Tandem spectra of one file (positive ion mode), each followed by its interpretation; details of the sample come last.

{"id": "F1", "precursor": 715.3513, "charge_state": "1+", "peaks": [[81.071, 380, "C6H9+"], [93.070, 205, "C7H9+"], [95.086, 236, "C7H11+"], [107.086, 119, "C8H11+"], [109.102, 165, "C8H13+"], [121.102, 122, "C9H13+"], [166.052, 106], [185.044, 138, "C8H9O5+"], [196.065, 97], [291.197, 133, "C18H27O3+"], [299.040, 104], [319.101, 176], [347.099, 121, "C14H19O10+"], [365.111, 196, "C14H21O11+"], [394.322, 120], [421.137, 192, "C17H25O12+"], [553.298, 1492, "C27H46NaO10+"], [554.313, 649], [574.501, 143], [645.292, 125], [715.351, 9999, "precursor"]]}
Interpretation: C33H56NaO15+; most likely C33H56O15 as [M+Na]+. No structure assigned. This scan alone may not settle the call. Elutes at 239 s.

{"id": "F2", "precursor": 351.2537, "charge_state": "1+", "peaks": [[79.054, 3752, "C6H7+"], [81.070, 3972, "C6H9+"], [90.977, 1788], [91.054, 3423, "C7H7+"], [93.070, 5151, "C7H9+"], [95.086, 3794, "C7H11+"], [99.081, 1559, "C6H11O+"], [105.070, 3947, "C8H9+"], [107.086, 4397, "C8H11+"], [109.102, 1756, "C8H13+"], [119.086, 5034, "C9H11+"], [121.065, 1960, "C8H9O+"], [121.101, 4807, "C9H13+"], [131.086, 2234, "C10H11+"], [133.101, 5161, "C10H13+"], [135.117, 3984, "C10H15+"], [137.062, 1816], [145.101, 2932, "C11H13+"], [147.117, 5497, "C11H15+"], [149.133, 3498, "C11H17+"], [159.117, 3037, "C12H15+"], [161.133, 5058, "C12H17+"], [163.114, 1154], [163.150, 1510], [171.117, 2236, "C13H15+"], [173.135, 1337], [175.148, 2151, "C13H19+"], [185.132, 2447, "C14H17+"], [217.199, 1185], [230.140, 3935], [241.195, 4436, "C18H25+"], [242.202, 1210, "C18H26+•"], [259.205, 9999, "C18H27O+ loss of C3H8O3"], [260.208, 2566], [277.220, 1368], [311.089, 3188]]}
Interpretation: C21H35O4+; most likely C21H34O4 as [M+H]+. No structure assigned. Elutes at 239 s.

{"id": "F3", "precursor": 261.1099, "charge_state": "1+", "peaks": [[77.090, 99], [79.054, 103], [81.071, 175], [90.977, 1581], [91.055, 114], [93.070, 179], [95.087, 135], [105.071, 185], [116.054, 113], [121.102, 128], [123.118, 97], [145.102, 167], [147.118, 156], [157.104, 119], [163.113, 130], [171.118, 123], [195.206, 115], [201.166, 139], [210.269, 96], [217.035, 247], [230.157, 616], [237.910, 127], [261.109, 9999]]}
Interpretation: Best ion formula, uncertain: C13H18NaO4+. This ion alone may not settle the call. Elutes at 226 s.

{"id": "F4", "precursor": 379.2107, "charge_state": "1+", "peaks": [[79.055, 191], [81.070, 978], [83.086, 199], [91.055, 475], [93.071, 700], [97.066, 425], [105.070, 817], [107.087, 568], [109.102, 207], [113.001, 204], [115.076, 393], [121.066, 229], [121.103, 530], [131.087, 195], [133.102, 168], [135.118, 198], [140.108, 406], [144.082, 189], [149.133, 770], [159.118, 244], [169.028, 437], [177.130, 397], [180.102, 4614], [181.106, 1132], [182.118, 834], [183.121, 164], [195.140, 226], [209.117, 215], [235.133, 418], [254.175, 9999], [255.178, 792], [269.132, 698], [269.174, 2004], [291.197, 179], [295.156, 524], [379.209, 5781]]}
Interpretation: Fragments with one fitting formula: 149.133 C11H17+, 107.087 C8H11+, 105.070 C8H9+, 93.071 C7H9+, 81.070 C6H9+. No formula scored well. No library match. Elutes at 232 s.

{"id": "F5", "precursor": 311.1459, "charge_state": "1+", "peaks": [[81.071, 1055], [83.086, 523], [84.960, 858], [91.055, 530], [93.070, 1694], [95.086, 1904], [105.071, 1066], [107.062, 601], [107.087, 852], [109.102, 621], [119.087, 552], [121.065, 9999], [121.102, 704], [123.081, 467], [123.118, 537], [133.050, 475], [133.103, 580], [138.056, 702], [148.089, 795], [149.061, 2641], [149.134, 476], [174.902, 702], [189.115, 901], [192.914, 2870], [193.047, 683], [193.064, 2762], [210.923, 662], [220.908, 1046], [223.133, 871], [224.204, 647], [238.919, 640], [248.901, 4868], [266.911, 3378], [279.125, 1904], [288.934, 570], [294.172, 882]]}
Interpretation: Fragments with one fitting formula: 123.118 C9H15+, 121.102 C9H13+, 119.087 C9H11+, 109.102 C8H13+, 107.087 C8H11+, 105.071 C8H9+, 95.086 C7H11+, 93.070 C7H9+, 91.055 C7H7+, 83.086 C6H11+, 81.071 C6H9+. No formula scored well. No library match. Elutes at 224 s.

{"id": "F6", "precursor": 194.1176, "charge_state": "1+", "peaks": [[81.070, 101], [89.060, 98], [93.070, 151], [95.049, 215], [107.049, 393, "C7H7O+ loss of C4H9NO"], [109.959, 107], [110.060, 341, "C6H8NO+ loss of C5H8O"], [111.968, 99], [113.964, 1304], [121.101, 123], [122.060, 120], [123.044, 97], [131.974, 752], [135.044, 5497, "C8H7O2+ loss of C3H9N"], [135.117, 85], [136.048, 543], [137.047, 144], [140.059, 87], [140.070, 65], [145.028, 78], [149.047, 98], [149.060, 81], [149.961, 164], [150.055, 1004, "C8H8NO2+ loss of C3H8"], [164.071, 227, "C9H10NO2+ loss of C2H6"], [166.050, 507], [177.055, 138], [178.050, 1468], [194.118, 9999, "precursor"]]}
Interpretation: C11H16NO2+; most likely C11H15NO2 as [M+H]+. No structure assigned. Elutes at 236 s.

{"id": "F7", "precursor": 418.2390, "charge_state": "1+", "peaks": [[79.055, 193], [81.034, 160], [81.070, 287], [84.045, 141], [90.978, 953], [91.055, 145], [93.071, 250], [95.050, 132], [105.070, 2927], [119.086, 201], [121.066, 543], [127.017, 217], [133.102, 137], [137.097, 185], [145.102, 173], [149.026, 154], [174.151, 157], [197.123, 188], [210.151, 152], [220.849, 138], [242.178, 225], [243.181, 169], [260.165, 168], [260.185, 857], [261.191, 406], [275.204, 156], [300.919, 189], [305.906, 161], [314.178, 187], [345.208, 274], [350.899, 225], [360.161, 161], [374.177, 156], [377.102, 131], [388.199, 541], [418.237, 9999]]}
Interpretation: Best ion formula, uncertain: C27H32NO3+. This scan alone may not settle the call. Elutes at 234 s.

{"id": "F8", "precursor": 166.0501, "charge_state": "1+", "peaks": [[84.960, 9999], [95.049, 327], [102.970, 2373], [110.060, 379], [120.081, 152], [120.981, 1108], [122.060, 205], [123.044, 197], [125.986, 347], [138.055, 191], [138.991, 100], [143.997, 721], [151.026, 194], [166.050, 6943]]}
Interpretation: Likely calcium adduct ion: CaC2H12N3O3+. Elutes at 231 s.

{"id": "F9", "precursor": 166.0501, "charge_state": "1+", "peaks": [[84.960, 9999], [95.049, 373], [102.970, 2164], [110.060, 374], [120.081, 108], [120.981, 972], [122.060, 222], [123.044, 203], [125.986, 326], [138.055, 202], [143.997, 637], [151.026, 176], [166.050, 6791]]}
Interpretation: Likely calcium adduct ion: CaC2H12N3O3+. Elutes at 225 s.

{"id": "F10", "precursor": 552.3301, "charge_state": "1+", "peaks": [[86.097, 1147, "C5H12N+"], [104.107, 828, "C5H14NO+"], [125.000, 574, "C2H6O4P+"], [140.068, 1356], [184.073, 9999, "C5H15NO4P+"], [185.077, 502], [371.219, 376]]}
Interpretation: A weak lead: LPC 18:2;O2, C26H50NO9P, [M+H]+. Elutes at 228 s.

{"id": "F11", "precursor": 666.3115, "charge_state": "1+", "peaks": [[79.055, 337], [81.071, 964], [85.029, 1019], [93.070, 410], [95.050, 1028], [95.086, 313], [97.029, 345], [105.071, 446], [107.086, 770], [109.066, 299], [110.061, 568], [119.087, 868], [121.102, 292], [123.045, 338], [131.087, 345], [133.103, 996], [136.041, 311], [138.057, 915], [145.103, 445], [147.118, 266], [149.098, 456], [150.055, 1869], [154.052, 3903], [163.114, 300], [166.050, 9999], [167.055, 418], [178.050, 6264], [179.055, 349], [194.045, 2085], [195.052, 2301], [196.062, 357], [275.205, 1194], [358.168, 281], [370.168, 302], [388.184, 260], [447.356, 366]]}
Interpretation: Fragments with one fitting formula: 110.061 C6H8NO+, 107.086 C8H11+, 95.050 C6H7O+, 85.029 C4H5O2+, 81.071 C6H9+. No formula scored well. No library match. Elutes at 237 s.

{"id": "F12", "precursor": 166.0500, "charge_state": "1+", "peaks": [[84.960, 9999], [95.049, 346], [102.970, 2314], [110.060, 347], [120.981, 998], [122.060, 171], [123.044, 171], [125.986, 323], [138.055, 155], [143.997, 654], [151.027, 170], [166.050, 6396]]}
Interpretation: Likely calcium adduct ion: CaC2H12N3O3+. Elutes at 237 s.

{"id": "F13", "precursor": 217.0863, "charge_state": "1+", "peaks": [[172.952, 139], [174.068, 204], [189.091, 9999, "C12H13O2+ loss of CO"], [190.094, 1488], [217.086, 5488, "precursor"]]}
Interpretation: Best ion formula, uncertain: C13H13O3+. Elutes at 237 s.

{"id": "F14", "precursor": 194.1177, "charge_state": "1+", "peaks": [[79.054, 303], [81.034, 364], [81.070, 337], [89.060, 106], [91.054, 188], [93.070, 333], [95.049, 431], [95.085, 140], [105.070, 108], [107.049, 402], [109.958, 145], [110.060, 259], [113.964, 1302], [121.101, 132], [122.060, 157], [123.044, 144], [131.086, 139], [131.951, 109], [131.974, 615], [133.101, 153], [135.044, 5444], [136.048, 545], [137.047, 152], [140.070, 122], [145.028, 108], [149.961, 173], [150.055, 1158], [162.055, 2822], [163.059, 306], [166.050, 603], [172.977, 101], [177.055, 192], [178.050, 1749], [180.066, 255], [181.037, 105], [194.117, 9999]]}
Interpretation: C11H16NO2+; most likely C11H15NO2 as [M+H]+. No structure assigned. Elutes at 226 s.

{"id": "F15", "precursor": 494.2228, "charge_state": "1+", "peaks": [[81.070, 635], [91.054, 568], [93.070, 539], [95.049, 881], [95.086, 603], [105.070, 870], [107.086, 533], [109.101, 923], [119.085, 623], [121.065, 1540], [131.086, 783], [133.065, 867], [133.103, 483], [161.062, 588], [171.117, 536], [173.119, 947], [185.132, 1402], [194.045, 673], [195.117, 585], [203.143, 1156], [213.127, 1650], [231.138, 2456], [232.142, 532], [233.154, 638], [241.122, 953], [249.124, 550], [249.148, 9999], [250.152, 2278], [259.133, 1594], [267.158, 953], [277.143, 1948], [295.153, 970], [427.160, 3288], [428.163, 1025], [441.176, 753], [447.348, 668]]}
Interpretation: Fragments with one fitting formula: 171.117 C13H15+, 131.086 C10H11+, 119.085 C9H11+, 109.101 C8H13+, 107.086 C8H11+, 105.070 C8H9+, 95.086 C7H11+, 93.070 C7H9+, 91.054 C7H7+, 81.070 C6H9+. No formula scored well. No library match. Elutes at 236 s.

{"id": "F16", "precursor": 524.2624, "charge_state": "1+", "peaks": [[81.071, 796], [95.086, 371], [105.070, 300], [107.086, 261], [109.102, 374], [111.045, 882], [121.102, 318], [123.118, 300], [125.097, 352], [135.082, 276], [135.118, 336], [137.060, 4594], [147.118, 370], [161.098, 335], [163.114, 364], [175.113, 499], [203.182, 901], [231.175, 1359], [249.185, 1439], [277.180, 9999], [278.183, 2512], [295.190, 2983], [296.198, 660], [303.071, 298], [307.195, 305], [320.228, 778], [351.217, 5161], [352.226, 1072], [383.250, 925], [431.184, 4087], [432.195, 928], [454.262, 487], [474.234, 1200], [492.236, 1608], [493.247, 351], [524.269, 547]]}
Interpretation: Losses from the precursor: CH4O to 492.236. Fragments with one fitting formula: 111.045 C6H7O2+, 81.071 C6H9+. No formula scored well. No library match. Elutes at 235 s.

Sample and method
Species: Zea mays with Bacillus subtilis
Acquired on: Q-Exactive
Study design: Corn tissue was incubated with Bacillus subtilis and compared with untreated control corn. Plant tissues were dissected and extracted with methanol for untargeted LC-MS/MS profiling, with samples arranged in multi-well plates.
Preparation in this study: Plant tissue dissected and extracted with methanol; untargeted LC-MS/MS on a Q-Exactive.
Treatment: Bacillus subtilis inoculation
Material: corn plant tissue
Extract: methanol
Study: Corn-Bacillus Interaction V
Tags: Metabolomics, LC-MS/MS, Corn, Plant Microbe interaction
